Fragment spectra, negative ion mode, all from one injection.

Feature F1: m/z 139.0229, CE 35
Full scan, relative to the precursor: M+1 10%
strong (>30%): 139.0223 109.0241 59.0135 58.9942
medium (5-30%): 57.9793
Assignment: The ion is C6H4NO3-. The selected precursor is its M+1 isotope peak. Elutes at 38 s.

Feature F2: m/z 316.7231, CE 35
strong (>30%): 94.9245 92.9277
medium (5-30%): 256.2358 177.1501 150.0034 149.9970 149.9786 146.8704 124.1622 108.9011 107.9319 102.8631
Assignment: Likely inorganic or metal-containing ion. Elutes at 26 s.

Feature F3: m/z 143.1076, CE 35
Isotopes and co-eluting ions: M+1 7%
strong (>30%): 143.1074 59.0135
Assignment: C8H15O2-; most likely C8H16O2 as [M-H]-. No structure assigned. This scan alone may not settle the call. Elutes at 26 s.
Annotated peaks: 143.1074 = C8H15O2- (precursor); 59.0135 = C2H3O2- loss of C6H12
Ranked candidates for C8H16O2 [M-H]-: Hexyl acetate, CCCCCCOC(C)=O 22%; not listed 78%

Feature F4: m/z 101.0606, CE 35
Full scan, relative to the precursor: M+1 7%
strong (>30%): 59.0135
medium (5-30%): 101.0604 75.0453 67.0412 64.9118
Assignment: The ion is C5H9O2-. This scan alone may not settle the call. Elutes at 36 s.
Annotated peaks: 101.0604 = C5H9O2- (precursor); 75.0453 = C3H7O2- loss of C2H2; 59.0135 = C2H3O2- loss of C3H6

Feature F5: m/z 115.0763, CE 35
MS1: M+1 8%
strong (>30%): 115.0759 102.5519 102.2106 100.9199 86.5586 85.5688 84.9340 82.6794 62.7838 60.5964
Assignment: Tentative composition C6H11O2-. This scan alone may not settle the call. Some main peaks are unassigned, so the spectrum may be mixed. Elutes at 40 s.

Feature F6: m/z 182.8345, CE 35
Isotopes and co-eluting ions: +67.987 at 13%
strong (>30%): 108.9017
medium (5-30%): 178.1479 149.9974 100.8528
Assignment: Likely inorganic or metal-containing ion. Elutes at 38 s.

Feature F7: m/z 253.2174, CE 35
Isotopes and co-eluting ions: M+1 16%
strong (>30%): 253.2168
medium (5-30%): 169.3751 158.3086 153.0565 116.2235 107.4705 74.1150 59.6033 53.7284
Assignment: Tentative composition C16H29O2-. This scan alone may not settle the call. Elutes at 36 s.

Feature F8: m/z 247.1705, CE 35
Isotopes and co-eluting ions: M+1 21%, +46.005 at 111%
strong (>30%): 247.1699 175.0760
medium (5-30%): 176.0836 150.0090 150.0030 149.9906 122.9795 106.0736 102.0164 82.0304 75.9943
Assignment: C16H23O2-; most likely C16H24O2 as [M-H]-. No structure assigned. Elutes at 35 s.

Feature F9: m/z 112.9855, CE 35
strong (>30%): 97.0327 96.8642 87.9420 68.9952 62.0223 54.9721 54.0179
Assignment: [M-H]- of C2HF3O2; best candidate, uncertain: Trifluoroacetic acid, O=C(O)C(F)(F)F. Some main peaks are unassigned, so the spectrum may be mixed. The spectrum may be mixed. Elutes at 36 s.

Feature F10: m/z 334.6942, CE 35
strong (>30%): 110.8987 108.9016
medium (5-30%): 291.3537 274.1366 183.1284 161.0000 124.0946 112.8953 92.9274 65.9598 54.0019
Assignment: Likely inorganic or metal-containing ion. Elutes at 28 s.

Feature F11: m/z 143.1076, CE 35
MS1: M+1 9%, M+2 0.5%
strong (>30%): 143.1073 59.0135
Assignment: C8H15O2-; most likely C8H16O2 as [M-H]-. No structure assigned. This scan alone may not settle the call. Elutes at 37 s.
Annotated peaks: 143.1073 = C8H15O2- (precursor); 59.0135 = C2H3O2- loss of C6H12
Ranked candidates for C8H16O2 [M-H]-: Hexyl acetate, CCCCCCOC(C)=O 22%; not listed 78%

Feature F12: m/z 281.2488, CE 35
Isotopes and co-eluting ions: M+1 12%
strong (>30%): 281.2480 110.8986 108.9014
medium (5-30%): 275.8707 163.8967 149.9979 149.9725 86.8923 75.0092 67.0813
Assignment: Tentative composition C18H33O2-. Some main peaks are unassigned, so the spectrum may be mixed. Elutes at 37 s.

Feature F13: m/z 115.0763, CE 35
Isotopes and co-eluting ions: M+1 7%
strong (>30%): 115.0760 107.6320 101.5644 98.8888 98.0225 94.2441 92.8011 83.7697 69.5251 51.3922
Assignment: Tentative composition C6H11O2-. This scan alone may not settle the call. Some main peaks are unassigned, so the spectrum may be mixed. Elutes at 34 s.

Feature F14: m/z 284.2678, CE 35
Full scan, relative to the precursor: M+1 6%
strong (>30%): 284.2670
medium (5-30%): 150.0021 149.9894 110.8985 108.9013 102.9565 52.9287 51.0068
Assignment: Tentative composition C18H35O2-. The selected precursor is its M+1 isotope peak. Elutes at 29 s.

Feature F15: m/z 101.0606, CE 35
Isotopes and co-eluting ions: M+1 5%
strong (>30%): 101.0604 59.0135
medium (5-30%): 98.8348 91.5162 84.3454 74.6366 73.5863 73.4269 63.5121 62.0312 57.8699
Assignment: The ion is C5H9O2-. This scan alone may not settle the call. Elutes at 30 s.

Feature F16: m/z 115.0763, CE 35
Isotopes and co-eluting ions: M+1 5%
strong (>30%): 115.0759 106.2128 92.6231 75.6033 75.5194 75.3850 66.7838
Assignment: Tentative composition C6H11O2-. This scan alone may not settle the call. Some main peaks are unassigned, so the spectrum may be mixed. Elutes at 29 s.

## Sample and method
Source: Vibrio cholerae
Instrument: Thermo Fusion Orbitrap
Sample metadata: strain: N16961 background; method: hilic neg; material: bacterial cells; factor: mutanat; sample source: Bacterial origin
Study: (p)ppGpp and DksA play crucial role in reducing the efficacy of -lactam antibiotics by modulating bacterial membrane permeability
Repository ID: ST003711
